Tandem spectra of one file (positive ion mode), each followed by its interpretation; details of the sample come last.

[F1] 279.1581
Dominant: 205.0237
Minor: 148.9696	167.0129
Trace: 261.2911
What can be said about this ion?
Composition C16H23O4+; not identified further. A better scan would help confirm this. Some main peaks are unassigned, so the spectrum may be mixed. It comes off at 11.4 min.

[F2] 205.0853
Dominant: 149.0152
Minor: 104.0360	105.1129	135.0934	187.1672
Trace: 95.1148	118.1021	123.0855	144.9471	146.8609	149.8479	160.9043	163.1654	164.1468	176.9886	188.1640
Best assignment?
Tentative composition C12H13O3+. A better scan would help confirm this. Some main peaks are unassigned, so the spectrum may be mixed. It comes off at 11.6 min.

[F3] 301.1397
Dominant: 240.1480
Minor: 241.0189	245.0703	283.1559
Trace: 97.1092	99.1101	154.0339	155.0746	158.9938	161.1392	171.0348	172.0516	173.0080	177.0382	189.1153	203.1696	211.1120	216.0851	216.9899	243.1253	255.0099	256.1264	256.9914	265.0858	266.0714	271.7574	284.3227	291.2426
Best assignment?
Tentative composition C16H22NaO4+. A better scan would help confirm this. Estimated probability 0.64. It comes off at 11.9 min.
Possible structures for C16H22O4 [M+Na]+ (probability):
Diisobutyl phthalate, CC(C)COC(=O)c1ccccc1C(=O)OCC(C)C: 12%
Dibutyl terephthalate, CCCCOC(=O)c1ccc(C(=O)OCCCC)cc1: 5%
none of these: 83%

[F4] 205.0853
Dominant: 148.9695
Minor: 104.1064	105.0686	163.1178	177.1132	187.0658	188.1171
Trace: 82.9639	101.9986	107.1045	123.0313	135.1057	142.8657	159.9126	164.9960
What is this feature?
Tentative composition C12H13O3+. A better scan would help confirm this. Some main peaks are unassigned, so the spectrum may be mixed. It comes off at 12.6 min.

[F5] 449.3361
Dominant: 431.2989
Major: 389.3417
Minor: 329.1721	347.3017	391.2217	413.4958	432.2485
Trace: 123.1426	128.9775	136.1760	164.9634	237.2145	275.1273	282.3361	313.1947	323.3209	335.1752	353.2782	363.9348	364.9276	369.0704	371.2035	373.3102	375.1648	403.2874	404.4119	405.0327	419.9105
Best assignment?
Tentative composition C26H45N2O4+. A better scan would help confirm this. It comes off at 12.6 min.

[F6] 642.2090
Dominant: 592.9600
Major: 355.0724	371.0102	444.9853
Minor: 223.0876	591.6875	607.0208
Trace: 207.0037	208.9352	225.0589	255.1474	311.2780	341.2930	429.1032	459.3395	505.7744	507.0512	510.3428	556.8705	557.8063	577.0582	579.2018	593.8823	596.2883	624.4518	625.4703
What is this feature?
Likely siloxane background ion. A better scan would help confirm this. Estimated probability 0.93. It comes off at 13.1 min.

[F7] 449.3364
Dominant: 431.3030
Major: 432.3022
Minor: 123.0784	319.1953	333.2453	335.2706 [C20H35N2O2+]	345.2888 [C22H37N2O+]	347.2593 [C22H35O3+]	361.3409	364.1715	365.0900	371.2631	387.4373	389.3297	391.2632	403.2969 [C24H39N2O3+]	405.2588	413.3034	433.2130	440.3206
Trace: 125.0754	167.1576	293.1540	373.3419	375.1972	379.4291	386.7906	439.5395
What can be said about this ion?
Tentative composition C26H45N2O4+. A better scan would help confirm this. Estimated probability 0.62. It comes off at 13.2 min.

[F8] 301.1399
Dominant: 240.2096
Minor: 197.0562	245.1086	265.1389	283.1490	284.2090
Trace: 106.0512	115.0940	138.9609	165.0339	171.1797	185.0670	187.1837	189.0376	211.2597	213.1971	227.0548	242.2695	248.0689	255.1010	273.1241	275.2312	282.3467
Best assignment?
Composition C16H22NaO4+; not identified further. This ion alone may not settle the call. It comes off at 13.3 min.

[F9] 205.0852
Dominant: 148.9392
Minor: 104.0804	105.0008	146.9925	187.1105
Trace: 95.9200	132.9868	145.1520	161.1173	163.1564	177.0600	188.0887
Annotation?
Tentative composition C12H13O3+. A better scan would help confirm this. Some main peaks are unassigned, so the spectrum may be mixed. It comes off at 13.4 min.

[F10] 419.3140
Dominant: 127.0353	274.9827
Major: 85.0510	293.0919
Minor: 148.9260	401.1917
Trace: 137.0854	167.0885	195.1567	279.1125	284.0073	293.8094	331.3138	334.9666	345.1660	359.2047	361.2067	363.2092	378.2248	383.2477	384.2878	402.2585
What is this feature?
Tentative composition C26H43O4+. A better scan would help confirm this. Some main peaks are unassigned, so the spectrum may be mixed. It comes off at 13.5 min.

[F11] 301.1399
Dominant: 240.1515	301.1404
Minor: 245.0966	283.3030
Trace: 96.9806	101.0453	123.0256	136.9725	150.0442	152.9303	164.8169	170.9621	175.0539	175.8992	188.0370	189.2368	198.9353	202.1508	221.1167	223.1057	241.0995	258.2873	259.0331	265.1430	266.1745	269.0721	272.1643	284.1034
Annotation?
Composition C16H22NaO4+; not identified further. This ion alone may not settle the call. It comes off at 14.1 min.

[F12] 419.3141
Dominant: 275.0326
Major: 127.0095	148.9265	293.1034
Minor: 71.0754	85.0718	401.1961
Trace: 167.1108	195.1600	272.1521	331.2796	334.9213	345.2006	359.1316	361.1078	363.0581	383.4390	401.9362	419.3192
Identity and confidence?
Tentative composition C26H43O4+. A better scan would help confirm this. Some main peaks are unassigned, so the spectrum may be mixed. It comes off at 14.1 min.

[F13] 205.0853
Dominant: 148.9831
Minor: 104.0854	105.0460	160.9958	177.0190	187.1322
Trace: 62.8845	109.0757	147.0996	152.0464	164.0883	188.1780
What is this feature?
Tentative composition C12H13O3+. A better scan would help confirm this. Some main peaks are unassigned, so the spectrum may be mixed. It comes off at 14.6 min.

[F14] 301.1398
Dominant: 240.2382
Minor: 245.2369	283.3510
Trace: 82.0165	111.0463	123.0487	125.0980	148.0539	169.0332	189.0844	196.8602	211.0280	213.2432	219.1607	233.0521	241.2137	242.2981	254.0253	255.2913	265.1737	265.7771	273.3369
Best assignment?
Composition C16H22NaO4+; not identified further. This ion alone may not settle the call. It comes off at 14.6 min.

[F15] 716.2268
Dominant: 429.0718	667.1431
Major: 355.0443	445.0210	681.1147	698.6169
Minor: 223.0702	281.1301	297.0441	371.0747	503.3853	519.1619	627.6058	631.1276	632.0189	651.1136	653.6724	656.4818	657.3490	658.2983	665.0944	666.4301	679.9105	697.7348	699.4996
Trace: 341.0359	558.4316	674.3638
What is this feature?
Likely siloxane background ion. A better scan would help confirm this. Estimated probability 0.93. It comes off at 15.2 min.

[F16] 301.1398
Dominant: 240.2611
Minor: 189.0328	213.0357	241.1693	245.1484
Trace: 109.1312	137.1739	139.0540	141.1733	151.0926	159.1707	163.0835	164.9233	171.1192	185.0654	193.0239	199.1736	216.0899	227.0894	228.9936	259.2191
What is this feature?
Composition C16H22NaO4+; not identified further. This ion alone may not settle the call. It comes off at 15.4 min.

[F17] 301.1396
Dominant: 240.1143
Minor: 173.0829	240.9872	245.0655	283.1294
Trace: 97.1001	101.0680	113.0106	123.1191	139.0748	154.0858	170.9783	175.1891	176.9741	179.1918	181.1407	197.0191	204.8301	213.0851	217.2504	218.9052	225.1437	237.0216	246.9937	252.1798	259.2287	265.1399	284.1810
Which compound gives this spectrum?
Composition C16H22NaO4+; not identified further. This ion alone may not settle the call. It comes off at 16.0 min.

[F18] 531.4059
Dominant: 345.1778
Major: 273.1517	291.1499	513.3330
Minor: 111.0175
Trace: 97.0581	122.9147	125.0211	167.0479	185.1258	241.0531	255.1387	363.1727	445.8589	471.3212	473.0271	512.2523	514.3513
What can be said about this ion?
Tentative composition C30H59O5S+. A better scan would help confirm this. Some main peaks are unassigned, so the spectrum may be mixed. It comes off at 16.6 min.

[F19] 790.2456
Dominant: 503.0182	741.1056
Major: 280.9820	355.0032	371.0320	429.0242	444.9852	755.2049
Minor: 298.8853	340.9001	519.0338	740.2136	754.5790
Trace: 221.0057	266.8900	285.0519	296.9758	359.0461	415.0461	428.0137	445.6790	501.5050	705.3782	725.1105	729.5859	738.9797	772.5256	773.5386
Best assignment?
Likely siloxane background ion. A better scan would help confirm this. Estimated probability 0.93. It comes off at 17.0 min.

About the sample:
Mass spectrometer: LTQ Velos ETD
Method: LC-MS/MS lipidomics, positive mode
Run type: blank
Study: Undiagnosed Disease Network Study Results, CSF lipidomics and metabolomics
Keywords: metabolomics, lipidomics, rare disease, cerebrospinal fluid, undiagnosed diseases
